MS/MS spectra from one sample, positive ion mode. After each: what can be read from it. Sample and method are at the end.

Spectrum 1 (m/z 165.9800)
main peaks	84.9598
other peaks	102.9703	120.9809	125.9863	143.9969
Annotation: Reads as inorganic or metal-containing ion. Retention time: 388 s.

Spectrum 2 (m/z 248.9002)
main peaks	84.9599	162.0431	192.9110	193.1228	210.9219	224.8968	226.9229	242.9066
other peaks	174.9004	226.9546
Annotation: Reads as inorganic or metal-containing ion. Retention time: 389 s.

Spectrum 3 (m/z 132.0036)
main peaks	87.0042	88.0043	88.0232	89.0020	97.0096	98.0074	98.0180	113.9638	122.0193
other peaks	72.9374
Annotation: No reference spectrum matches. No formula scored well. Retention time: 389 s.

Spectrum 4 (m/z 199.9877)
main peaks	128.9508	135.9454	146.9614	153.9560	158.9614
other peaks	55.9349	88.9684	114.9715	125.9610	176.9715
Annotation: Reads as inorganic or metal-containing ion. Retention time: 390 s.

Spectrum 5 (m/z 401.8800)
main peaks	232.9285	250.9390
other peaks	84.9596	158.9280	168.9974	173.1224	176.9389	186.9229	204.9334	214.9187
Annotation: Reads as inorganic or metal-containing ion. Retention time: 390 s.

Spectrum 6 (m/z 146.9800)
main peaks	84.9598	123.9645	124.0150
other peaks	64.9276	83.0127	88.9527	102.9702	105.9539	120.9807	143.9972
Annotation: Reads as inorganic or metal-containing ion. Retention time: 390 s.

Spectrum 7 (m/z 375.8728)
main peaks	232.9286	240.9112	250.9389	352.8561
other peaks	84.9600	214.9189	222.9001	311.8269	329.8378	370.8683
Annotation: Reads as inorganic or metal-containing ion. Retention time: 392 s.

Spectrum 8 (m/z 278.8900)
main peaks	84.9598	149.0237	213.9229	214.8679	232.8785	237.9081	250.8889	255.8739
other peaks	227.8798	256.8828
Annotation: Reads as inorganic or metal-containing ion. Retention time: 392 s.

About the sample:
Instrument: Q Exactive
Run type: blank
Method: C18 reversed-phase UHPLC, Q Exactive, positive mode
Dataset: EMP 500 Metabolomics
